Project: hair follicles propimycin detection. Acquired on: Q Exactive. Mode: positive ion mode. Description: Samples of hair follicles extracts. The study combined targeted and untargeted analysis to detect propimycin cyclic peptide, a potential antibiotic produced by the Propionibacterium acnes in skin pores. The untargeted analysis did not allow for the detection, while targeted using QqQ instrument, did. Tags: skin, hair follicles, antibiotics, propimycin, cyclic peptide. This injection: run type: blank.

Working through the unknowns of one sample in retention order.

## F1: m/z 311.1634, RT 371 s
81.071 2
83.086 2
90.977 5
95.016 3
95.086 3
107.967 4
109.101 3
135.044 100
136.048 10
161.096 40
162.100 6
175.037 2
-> Likely Avobenzone, COc1ccc(C(=O)CC(=O)c2ccc(C(C)(C)C)cc2)cc1 (C20H22O3, [M+H]+). Class: Linear 1,3-diarylpropanoids.
Ranked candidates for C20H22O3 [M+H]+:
Avobenzone, COc1ccc(C(=O)CC(=O)c2ccc(C(C)(C)C)cc2)cc1 0.71
not listed 0.29

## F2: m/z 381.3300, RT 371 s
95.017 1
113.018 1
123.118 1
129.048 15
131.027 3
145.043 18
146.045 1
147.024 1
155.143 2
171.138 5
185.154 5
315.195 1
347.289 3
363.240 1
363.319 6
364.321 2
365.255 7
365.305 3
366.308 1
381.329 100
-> Mass differences fit H2O to 363.319. By mass alone: 123.118 C9H15+. No confident formula. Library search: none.

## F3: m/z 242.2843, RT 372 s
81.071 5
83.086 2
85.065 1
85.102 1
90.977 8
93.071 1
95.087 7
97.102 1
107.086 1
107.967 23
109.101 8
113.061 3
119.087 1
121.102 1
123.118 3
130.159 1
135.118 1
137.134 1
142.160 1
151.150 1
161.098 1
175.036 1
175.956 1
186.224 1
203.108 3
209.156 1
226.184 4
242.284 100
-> The ion is C16H36N+. A better scan would help confirm this.

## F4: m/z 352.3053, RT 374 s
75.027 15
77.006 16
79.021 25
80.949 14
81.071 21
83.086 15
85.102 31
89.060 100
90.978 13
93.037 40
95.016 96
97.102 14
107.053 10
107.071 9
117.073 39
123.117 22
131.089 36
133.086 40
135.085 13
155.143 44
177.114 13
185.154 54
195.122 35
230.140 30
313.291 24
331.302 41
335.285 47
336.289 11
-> Best ion formula, uncertain: C18H42NO5+. The call may need more than this one scan.

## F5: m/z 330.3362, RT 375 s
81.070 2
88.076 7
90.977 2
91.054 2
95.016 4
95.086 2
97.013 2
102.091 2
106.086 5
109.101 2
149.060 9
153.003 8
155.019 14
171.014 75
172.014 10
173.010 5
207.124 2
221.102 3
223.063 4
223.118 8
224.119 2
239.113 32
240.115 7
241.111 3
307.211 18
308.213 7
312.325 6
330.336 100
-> Likely formula C20H40O2 ([M+NH4]+, ion C20H44NO2+). Much of the strong signal is not assigned to this ion.

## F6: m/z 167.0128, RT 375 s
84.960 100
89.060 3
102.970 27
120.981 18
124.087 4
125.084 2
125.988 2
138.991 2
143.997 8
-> Likely inorganic or metal-containing ion.

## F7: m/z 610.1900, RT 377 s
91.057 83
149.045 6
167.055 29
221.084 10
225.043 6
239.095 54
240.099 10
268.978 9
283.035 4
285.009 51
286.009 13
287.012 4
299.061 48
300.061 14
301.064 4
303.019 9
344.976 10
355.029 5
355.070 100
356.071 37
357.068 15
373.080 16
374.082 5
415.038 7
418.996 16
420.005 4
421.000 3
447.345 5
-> Likely siloxane background ion.

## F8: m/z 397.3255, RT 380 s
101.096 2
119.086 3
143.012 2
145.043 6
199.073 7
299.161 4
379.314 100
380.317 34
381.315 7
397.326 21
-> Mass differences fit H2O to 379.314. Tentative formulas, best first: C26H41N2O+, score 0.16. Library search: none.

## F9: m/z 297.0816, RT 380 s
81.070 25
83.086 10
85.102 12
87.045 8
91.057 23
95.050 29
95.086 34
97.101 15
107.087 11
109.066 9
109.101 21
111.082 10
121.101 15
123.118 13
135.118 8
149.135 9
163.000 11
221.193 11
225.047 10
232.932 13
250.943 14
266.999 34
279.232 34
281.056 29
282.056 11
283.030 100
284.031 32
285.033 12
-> By mass alone: 123.118 C9H15+, 107.087 C8H11+, 97.101 C7H13+, 85.102 C6H13+, 83.086 C6H11+. No confident formula. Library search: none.

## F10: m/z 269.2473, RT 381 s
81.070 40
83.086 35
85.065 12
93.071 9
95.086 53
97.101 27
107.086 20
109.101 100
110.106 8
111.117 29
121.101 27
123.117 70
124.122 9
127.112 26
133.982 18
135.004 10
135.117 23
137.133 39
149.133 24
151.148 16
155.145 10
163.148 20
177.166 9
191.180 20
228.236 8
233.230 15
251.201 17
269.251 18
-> Likely formula C17H32O2 ([M+H]+, ion C17H33O2+).

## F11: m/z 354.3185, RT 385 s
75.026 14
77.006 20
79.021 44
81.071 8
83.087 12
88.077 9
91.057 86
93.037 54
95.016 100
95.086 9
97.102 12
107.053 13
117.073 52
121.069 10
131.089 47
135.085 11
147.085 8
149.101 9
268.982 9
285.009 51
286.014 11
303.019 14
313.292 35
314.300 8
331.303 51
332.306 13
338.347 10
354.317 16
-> By mass alone: 97.102 C7H13+, 95.086 C7H11+, 88.077 C4H10NO+, 83.087 C6H11+, 81.071 C6H9+. No confident formula. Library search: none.

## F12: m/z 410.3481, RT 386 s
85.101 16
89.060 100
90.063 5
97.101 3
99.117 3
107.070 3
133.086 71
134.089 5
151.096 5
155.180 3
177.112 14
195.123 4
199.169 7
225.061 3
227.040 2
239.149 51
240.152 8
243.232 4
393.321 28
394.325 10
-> Mass differences fit NH3 to 393.321. Tentatively 2-[2-[2-[2-(2-undecoxyethoxy)ethoxy]ethoxy]ethoxy]ethanol, CCCCCCCCCCCOCCOCCOCCOCCOCCO or a related isomer (C21H44O6, [M+NH4]+). Class: Organooxygen compounds.
Ranked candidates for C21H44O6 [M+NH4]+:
2-[2-[2-[2-(2-undecoxyethoxy)ethoxy]ethoxy]ethoxy]ethanol, CCCCCCCCCCCOCCOCCOCCOCCOCCO 0.65
CC(C)CCCCCCCCOCCOCCOCCOCCOCCO 0.05
not listed 0.30

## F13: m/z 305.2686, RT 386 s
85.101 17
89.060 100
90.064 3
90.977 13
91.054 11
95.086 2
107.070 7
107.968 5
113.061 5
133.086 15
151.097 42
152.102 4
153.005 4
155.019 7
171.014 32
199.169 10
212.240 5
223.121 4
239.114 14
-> Tentatively 2-[2-(2-undecoxyethoxy)ethoxy]ethanol, CCCCCCCCCCCOCCOCCOCCO or a related isomer (C17H36O4, [M+H]+). Class: Organooxygen compounds.
Ranked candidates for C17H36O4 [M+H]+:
2-[2-(2-undecoxyethoxy)ethoxy]ethanol, CCCCCCCCCCCOCCOCCOCCO 0.59
2-[2-[2-(8-methyldecoxy)ethoxy]ethoxy]ethanol, CCC(C)CCCCCCCOCCOCCOCCO 0.04
2-[2-[2-(2-methyldecoxy)ethoxy]ethoxy]ethanol, CCCCCCCCC(C)COCCOCCOCCO 0.03
not listed 0.34

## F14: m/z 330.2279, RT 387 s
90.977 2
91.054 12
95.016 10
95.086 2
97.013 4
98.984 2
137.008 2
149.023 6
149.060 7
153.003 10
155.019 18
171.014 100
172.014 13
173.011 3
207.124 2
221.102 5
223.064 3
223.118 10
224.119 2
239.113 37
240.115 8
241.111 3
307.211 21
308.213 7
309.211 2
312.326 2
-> Best ion formula, uncertain: C17H32NO5+. The call may need more than this one scan. Much of the strong signal is not assigned to this ion.

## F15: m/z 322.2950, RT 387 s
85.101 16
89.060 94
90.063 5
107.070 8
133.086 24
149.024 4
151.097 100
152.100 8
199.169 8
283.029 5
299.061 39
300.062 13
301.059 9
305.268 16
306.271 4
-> Mass differences fit NH3 to 305.268. Tentatively 2-[2-(2-undecoxyethoxy)ethoxy]ethanol, CCCCCCCCCCCOCCOCCOCCO or a related isomer (C17H36O4, [M+NH4]+). Class: Organooxygen compounds.
Ranked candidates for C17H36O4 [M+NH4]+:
2-[2-(2-undecoxyethoxy)ethoxy]ethanol, CCCCCCCCCCCOCCOCCOCCO 0.66
2-[2-[2-(9-methyldecoxy)ethoxy]ethoxy]ethanol, CC(C)CCCCCCCCOCCOCCOCCO 0.07
not listed 0.27

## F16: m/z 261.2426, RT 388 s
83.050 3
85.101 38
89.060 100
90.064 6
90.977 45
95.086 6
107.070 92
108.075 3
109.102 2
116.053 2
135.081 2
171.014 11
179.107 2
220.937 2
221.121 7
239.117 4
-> Tentatively 2-(2-undecoxyethoxy)ethanol, CCCCCCCCCCCOCCOCCO or a related isomer (C15H32O3, [M+H]+). Class: Organooxygen compounds.
Ranked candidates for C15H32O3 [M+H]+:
2-(2-undecoxyethoxy)ethanol, CCCCCCCCCCCOCCOCCO 0.69
not listed 0.31

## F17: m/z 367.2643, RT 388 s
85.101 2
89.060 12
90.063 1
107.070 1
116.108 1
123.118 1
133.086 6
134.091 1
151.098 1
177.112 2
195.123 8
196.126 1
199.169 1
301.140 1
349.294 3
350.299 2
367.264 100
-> By mass alone: 123.118 C9H15+, 107.070 C4H11O3+, 89.060 C4H9O2+, 85.101 C6H13+. No confident formula. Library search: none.

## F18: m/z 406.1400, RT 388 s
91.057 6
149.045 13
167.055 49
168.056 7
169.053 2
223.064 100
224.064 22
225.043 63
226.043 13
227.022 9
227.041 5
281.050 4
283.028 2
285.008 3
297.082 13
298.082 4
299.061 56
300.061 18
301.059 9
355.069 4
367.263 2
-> Likely siloxane background ion.

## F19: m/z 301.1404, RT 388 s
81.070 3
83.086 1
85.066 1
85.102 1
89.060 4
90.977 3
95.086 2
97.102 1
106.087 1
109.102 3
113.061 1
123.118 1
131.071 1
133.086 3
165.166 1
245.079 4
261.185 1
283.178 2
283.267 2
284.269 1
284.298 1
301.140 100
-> Mass differences fit C4H8 to 245.079. Best ion formula, uncertain: C16H22NaO4+. A better scan would help confirm this.
Ranked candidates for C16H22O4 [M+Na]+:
Dibutyl phthalate, CCCCOC(=O)c1ccccc1C(=O)OCCCC 0.07
Dibutyl terephthalate, CCCCOC(=O)c1ccc(C(=O)OCCCC)cc1 0.03
not listed 0.90
